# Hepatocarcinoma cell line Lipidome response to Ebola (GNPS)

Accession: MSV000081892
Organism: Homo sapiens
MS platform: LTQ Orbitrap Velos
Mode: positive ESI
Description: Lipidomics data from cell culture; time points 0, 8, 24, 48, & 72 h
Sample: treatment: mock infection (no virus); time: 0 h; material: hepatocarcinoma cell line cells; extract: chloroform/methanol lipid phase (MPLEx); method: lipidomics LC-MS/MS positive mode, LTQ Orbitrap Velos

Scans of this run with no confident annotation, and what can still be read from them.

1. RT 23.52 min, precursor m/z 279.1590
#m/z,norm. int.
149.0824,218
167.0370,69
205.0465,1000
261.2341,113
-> The ion is C16H23O4+. A better scan would help confirm this. Much of the strong signal is not assigned to this ion.

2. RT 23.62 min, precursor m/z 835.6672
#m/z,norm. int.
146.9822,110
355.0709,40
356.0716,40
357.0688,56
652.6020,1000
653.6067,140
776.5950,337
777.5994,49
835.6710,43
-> Losses from the precursor: C3H9N to 776.5950. A weak lead: SM 42:2;O2, C47H93N2O6P, [M+Na]+. Confidence 0.50.

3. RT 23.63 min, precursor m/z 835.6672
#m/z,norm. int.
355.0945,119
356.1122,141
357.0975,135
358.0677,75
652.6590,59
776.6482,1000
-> The ion is C47H93N2NaO6P+. A better scan would help confirm this.

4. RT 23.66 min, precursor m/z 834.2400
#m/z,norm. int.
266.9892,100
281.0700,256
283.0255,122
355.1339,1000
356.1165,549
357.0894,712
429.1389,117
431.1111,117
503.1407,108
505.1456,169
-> Reads as siloxane background ion. A better scan would help confirm this. Confidence 0.93.

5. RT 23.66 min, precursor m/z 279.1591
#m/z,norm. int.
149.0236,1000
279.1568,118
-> Ion C16H23O4+, likely [M+H]+ of C16H22O4; structure open. Confidence 0.77.
Chance of each structure for C16H22O4 [M+H]+: 27% Diisobutyl phthalate, CC(C)COC(=O)c1ccccc1C(=O)OCC(C)C | 8% Dibutyl phthalate, CCCCOC(=O)c1ccccc1C(=O)OCCCC | 7% Octyl hydrogen phthalate, CCCCCCCCOC(=O)c1ccccc1C(=O)O | 58% not listed

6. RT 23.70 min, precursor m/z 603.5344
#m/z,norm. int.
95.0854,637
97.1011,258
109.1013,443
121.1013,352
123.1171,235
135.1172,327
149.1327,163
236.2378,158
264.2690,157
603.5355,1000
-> Ion C39H71O4+, likely [M+H-H2O]+ of C39H72O5; structure open. Confidence 0.87.

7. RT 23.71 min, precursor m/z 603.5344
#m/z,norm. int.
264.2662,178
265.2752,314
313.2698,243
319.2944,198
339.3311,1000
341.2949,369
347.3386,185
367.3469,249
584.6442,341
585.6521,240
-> Tentative composition C39H71O4+. Much of the strong signal is not assigned to this ion.

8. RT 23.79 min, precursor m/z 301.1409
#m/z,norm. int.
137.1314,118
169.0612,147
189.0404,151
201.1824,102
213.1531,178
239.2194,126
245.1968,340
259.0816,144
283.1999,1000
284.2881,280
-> The ion is C16H22NaO4+. Another ion of the same compound would help confirm this. Much of the strong signal is not assigned to this ion.

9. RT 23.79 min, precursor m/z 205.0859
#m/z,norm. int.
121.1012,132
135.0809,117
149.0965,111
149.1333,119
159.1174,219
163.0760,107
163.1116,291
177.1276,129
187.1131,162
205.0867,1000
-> Losses from the precursor: C2H2O to 163.0760. Tentative composition C12H13O3+. A better scan would help confirm this.

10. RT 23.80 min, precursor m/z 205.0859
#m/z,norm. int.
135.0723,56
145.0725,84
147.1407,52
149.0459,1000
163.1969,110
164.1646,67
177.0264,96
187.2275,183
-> Tentative composition C12H13O3+. A better scan would help confirm this. Much of the strong signal is not assigned to this ion.

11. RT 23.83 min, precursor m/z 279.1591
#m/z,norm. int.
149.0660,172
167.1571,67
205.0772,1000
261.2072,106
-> The ion is C16H23O4+. A better scan would help confirm this. Much of the strong signal is not assigned to this ion.

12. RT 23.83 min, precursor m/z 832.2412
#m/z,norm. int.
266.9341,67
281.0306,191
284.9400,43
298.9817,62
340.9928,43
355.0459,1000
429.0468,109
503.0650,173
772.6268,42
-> Reads as siloxane background ion. A better scan would help confirm this. Confidence 0.93.

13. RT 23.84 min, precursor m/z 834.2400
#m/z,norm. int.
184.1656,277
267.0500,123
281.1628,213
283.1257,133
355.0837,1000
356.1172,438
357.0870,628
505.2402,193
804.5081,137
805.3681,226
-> Reads as siloxane background ion. A better scan would help confirm this. Confidence 0.93.

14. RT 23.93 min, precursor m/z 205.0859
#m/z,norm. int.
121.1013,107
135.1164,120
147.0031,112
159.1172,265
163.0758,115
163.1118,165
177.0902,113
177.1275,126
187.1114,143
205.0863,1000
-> Losses from the precursor: C2H2O to 163.0758. Tentative composition C12H13O3+. A better scan would help confirm this.

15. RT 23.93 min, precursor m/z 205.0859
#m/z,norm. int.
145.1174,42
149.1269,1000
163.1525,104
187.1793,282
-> Tentative composition C12H13O3+. A better scan would help confirm this. Much of the strong signal is not assigned to this ion.

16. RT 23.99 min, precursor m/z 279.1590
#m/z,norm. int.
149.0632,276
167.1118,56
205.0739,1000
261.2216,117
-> The ion is C16H23O4+. A better scan would help confirm this. Much of the strong signal is not assigned to this ion.

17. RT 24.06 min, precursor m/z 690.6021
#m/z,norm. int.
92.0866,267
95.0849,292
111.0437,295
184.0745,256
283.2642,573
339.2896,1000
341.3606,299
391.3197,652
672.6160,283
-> Ion C43H80NO5+, likely [M+NH4]+ of C43H76O5; structure open. Confidence 0.88.

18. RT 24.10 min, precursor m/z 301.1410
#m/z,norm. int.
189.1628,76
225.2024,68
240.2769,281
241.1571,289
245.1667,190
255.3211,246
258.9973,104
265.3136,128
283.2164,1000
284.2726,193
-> Tentative composition C16H22NaO4+. Much of the strong signal is not assigned to this ion.

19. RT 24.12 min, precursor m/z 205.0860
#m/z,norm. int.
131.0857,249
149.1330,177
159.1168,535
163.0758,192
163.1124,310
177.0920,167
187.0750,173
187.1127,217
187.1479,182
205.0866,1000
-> Losses from the precursor: H2O to 187.0750, CO to 177.0920, C2H2O to 163.0758, C2H2O3 to 131.0857. The ion is C12H13O3+. A better scan would help confirm this.

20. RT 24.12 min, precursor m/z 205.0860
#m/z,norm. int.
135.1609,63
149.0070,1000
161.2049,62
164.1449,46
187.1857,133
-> Tentative composition C12H13O3+. A better scan would help confirm this. Much of the strong signal is not assigned to this ion.

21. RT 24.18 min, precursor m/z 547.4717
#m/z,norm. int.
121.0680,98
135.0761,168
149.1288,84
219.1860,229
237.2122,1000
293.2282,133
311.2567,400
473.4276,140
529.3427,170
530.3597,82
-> Tentative composition C35H63O4+. A better scan would help confirm this. Much of the strong signal is not assigned to this ion.

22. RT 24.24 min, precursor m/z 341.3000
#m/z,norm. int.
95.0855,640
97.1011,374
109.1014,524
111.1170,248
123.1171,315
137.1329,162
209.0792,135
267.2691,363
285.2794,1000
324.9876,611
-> Fragments with one fitting formula: 109.1014 C8H13+, 97.1011 C7H13+, 95.0855 C7H11+.

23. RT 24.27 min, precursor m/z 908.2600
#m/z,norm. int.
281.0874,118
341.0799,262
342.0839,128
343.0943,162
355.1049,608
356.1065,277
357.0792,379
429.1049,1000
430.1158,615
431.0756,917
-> Reads as siloxane background ion. A better scan would help confirm this. Confidence 0.93.

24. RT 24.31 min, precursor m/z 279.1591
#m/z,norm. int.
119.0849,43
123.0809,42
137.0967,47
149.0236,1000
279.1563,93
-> Tentatively Dibutyl phthalate, CCCCOC(=O)c1ccccc1C(=O)OCCCC or a related isomer (C16H22O4, [M+H]+). Class: Benzene and substituted derivatives. Confidence 0.51.
Chance of each structure for C16H22O4 [M+H]+: 51% Dibutyl phthalate, CCCCOC(=O)c1ccccc1C(=O)OCCCC | 7% Diisobutyl phthalate, CC(C)COC(=O)c1ccccc1C(=O)OCC(C)C | 5% MEHP, CCCCC(CC)COC(=O)c1ccccc1C(=O)O | 37% not listed

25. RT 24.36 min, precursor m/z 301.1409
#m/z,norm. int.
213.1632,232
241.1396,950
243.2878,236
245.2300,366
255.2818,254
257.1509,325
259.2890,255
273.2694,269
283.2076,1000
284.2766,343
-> Losses from the precursor: CO2 to 257.1509. The ion is C16H22NaO4+. Another ion of the same compound would help confirm this. Much of the strong signal is not assigned to this ion.

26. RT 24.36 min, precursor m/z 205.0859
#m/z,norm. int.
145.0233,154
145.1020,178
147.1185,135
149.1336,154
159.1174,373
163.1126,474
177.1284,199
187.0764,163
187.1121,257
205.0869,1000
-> Losses from the precursor: H2O to 187.0764. The ion is C12H13O3+. A better scan would help confirm this.

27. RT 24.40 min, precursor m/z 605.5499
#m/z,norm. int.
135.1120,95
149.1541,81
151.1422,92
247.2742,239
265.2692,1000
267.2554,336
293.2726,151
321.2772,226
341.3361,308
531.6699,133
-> Tentative composition C39H73O4+.

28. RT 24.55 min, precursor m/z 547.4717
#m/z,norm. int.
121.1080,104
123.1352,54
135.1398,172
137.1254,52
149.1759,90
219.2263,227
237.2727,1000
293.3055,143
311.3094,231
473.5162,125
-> The ion is C35H63O4+. A better scan would help confirm this. Much of the strong signal is not assigned to this ion.

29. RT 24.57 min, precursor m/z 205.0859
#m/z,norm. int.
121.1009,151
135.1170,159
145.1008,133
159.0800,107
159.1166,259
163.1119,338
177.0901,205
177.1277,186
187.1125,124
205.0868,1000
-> Losses from the precursor: CH2O2 to 159.0800. Tentative composition C12H13O3+. A better scan would help confirm this.

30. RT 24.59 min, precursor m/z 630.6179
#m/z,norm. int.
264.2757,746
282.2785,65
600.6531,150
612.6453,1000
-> The ion is C42H80NO2+. A better scan would help confirm this. Much of the strong signal is not assigned to this ion.
